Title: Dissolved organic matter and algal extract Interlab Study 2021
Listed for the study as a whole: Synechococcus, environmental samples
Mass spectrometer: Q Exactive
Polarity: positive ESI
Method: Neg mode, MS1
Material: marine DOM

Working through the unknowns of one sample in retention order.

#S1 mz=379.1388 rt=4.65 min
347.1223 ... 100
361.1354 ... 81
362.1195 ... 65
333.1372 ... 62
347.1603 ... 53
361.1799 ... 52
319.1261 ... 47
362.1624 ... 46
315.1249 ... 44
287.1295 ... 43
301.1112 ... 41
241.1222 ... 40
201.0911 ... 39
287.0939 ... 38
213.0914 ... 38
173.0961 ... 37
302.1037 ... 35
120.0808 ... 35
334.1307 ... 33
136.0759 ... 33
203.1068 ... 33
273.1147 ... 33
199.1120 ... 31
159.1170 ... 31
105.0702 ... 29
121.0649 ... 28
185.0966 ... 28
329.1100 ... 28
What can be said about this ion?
Precursor loses C6H8O6 to 203.1068. Low-mass fragments fit 159.1170 C12H15+, 136.0759 C8H10NO+, 121.0649 C8H9O+, 120.0808 C8H10N+, 105.0702 C8H9+. Possible markers: 136.0759 (tyrosine immonium), 120.0808 (phenylalanine immonium).

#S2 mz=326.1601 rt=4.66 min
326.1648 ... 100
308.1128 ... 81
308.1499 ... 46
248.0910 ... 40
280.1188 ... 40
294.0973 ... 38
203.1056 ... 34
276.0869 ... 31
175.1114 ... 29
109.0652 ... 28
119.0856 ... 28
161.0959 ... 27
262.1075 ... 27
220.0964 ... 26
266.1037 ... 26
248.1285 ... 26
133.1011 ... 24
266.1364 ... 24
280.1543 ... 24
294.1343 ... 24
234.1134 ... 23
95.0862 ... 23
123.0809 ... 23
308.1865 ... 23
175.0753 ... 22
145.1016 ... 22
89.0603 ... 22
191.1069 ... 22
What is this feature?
Precursor loses H2O to 308.1499, CH4O to 294.1343, CH2O2 to 280.1543, C2H6O to 280.1188. Low-mass fragments fit 145.1016 C11H13+, 119.0856 C9H11+, 109.0652 C7H9O+, 95.0862 C7H11+, 89.0603 C4H9O2+. Possible markers: 89.0603 (polyethylene glycol unit).

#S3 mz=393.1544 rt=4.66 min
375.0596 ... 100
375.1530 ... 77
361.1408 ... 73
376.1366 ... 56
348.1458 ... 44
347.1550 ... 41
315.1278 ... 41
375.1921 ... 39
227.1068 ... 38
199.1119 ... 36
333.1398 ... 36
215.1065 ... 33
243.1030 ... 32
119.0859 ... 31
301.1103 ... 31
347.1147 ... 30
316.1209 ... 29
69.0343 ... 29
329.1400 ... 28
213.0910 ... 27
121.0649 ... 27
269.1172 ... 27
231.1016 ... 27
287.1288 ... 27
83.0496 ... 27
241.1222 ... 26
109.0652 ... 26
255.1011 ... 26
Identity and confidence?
Precursor loses CH2O2 + H2O to 329.1400, C6H10O5 to 231.1016, C6H12O6 to 213.0910. Low-mass fragments fit 121.0649 C8H9O+, 119.0859 C9H11+, 109.0652 C7H9O+, 83.0496 C5H7O+, 69.0343 C4H5O+.

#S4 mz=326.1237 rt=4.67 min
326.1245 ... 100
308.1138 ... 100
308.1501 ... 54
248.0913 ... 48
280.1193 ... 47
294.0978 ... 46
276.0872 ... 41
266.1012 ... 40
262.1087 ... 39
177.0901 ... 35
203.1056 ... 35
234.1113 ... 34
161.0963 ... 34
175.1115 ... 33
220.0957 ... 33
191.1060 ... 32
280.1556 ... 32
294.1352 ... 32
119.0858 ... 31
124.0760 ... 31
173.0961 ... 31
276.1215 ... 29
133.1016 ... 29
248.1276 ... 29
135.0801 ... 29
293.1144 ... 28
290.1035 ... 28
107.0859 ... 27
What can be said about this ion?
C15H20NO7+; most likely C15H19NO7 as [M+H]+. No structure assigned.
Peak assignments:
- 107.0859: C8H11+
- 119.0858: C9H11+
- 124.0760: C7H10NO+
- 135.0801: C9H11O+ (C6H9NO6 lost)
- 161.0963: C11H13O+ (C4H7NO6 lost)
- 173.0961: C12H13O+ (C3H7NO6 lost)
- 175.1115: C12H15O+ (C3H5NO6 lost)
- 262.1087: C14H16NO4+ (CH2O2 + H2O lost)
- 276.0872: C14H14NO5+ (CH6O2 lost)
- 280.1193: C14H18NO5+ (CH2O2 lost)
- 290.1035: C15H16NO5+ (2 H2O lost)
- 294.0978: C14H16NO6+ (CH4O lost)
- 308.1138: C15H18NO6+ (H2O lost)
- 326.1245: C15H20NO7+ precursor

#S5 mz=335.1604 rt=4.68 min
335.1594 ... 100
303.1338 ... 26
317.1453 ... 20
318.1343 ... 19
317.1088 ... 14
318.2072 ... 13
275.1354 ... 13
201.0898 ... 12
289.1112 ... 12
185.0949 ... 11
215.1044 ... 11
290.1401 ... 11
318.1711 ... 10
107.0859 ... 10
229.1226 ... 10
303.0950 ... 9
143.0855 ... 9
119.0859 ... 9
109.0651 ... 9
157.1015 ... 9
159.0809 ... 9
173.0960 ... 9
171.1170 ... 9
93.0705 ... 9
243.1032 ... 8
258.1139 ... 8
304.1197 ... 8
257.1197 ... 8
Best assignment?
Tentative composition C17H23N2O5+.
Peak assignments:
- 93.0705: C7H9+
- 107.0859: C8H11+
- 109.0651: C7H9O+
- 119.0859: C9H11+
- 143.0855: C11H11+ (C6H12N2O5 lost)
- 157.1015: C12H13+ (C5H10N2O5 lost)
- 159.0809: C11H11O+ (C6H12N2O4 lost)
- 171.1170: C13H15+ (C4H8N2O5 lost)
- 173.0960: C12H13O+ (C5H10N2O4 lost)
- 229.1226: C15H17O2+ (C2H6N2O3 lost)
- 243.1032: C15H15O3+ (C2H8N2O2 lost)
- 258.1139: C15H16NO3+ (C2H7NO2 lost)
- 290.1401: C16H20NO4+ (CH3NO lost)
- 303.1338: C16H19N2O4+ (CH4O lost)
- 304.1197: C16H18NO5+ (CH5N lost)
- 318.1343: C17H20NO5+ (NH3 lost)
- 335.1594: C17H23N2O5+ precursor

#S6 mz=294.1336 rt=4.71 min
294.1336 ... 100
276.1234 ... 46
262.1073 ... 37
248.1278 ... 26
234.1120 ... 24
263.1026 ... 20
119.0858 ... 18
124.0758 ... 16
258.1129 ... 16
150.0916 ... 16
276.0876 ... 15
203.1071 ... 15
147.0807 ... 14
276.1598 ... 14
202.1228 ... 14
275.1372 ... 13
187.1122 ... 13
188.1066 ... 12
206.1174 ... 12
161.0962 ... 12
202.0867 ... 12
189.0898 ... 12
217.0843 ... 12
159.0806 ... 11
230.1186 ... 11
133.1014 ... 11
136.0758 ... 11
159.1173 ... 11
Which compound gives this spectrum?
C15H20NO5+; most likely C15H19NO5 as [M+H]+. No structure assigned.
Peak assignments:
- 119.0858: C9H11+ (C6H9NO5 lost)
- 124.0758: C7H10NO+ (C8H10O4 lost)
- 136.0758: C8H10NO+ (C7H10O4 lost)
- 147.0807: C10H11O+ (C5H9NO4 lost)
- 150.0916: C9H12NO+ (C6H8O4 lost)
- 159.0806: C11H11O+ (C4H9NO4 lost)
- 159.1173: C12H15+ (C3H5NO5 lost)
- 161.0962: C11H13O+ (C4H7NO4 lost)
- 187.1122: C13H15O+ (C2H5NO4 lost)
- 202.0867: C12H12NO2+ (C3H8O3 lost)
- 202.1228: C13H16NO+ (C2H4O4 lost)
- 203.1071: C13H15O2+ (C2H5NO3 lost)
- 206.1174: C12H16NO2+ (C3H4O3 lost)
- 230.1186: C14H16NO2+ (CH2O2 + H2O lost)
- 258.1129: C15H16NO3+ (2 H2O lost)
- 262.1073: C14H16NO4+ (CH4O lost)
- 276.1234: C15H18NO4+ (H2O lost)
- 294.1336: C15H20NO5+ precursor

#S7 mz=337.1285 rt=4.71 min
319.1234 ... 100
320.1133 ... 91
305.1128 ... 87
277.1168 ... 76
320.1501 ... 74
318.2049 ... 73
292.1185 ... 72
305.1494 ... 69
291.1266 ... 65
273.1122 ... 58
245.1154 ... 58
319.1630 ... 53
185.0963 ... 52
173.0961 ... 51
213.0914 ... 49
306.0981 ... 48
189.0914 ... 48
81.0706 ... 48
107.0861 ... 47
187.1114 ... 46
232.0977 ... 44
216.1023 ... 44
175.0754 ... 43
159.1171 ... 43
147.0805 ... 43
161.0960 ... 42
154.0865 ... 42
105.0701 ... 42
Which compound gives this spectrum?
Tentative composition C17H21O7+.

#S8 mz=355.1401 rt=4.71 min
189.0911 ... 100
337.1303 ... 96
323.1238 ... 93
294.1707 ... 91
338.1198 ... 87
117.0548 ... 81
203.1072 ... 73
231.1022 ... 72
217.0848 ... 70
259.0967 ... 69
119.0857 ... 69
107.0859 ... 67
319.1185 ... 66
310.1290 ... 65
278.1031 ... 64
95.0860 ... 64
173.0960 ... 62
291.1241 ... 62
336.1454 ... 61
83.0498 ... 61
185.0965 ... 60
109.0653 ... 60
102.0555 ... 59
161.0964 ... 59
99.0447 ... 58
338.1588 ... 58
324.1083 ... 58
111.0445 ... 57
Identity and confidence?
C17H23O8+; most likely C17H22O8 as [M+H]+. No structure assigned.
Peak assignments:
- 83.0498: C5H7O+
- 95.0860: C7H11+
- 99.0447: C5H7O2+
- 107.0859: C8H11+
- 109.0653: C7H9O+
- 111.0445: C6H7O2+
- 117.0548: C5H9O3+
- 119.0857: C9H11+
- 161.0964: C11H13O+ (C6H10O7 lost)
- 173.0960: C12H13O+ (C5H10O7 lost)
- 185.0965: C13H13O+ (C4H10O7 lost)
- 189.0911: C12H13O2+ (C5H10O6 lost)
- 203.1072: C13H15O2+ (C4H8O6 lost)
- 231.1022: C14H15O3+ (C3H8O5 lost)
- 259.0967: C15H15O4+ (C2H8O4 lost)
- 291.1241: C16H19O5+ (CH2O2 + H2O lost)
- 319.1185: C17H19O6+ (2 H2O lost)
- 337.1303: C17H21O7+ (H2O lost)
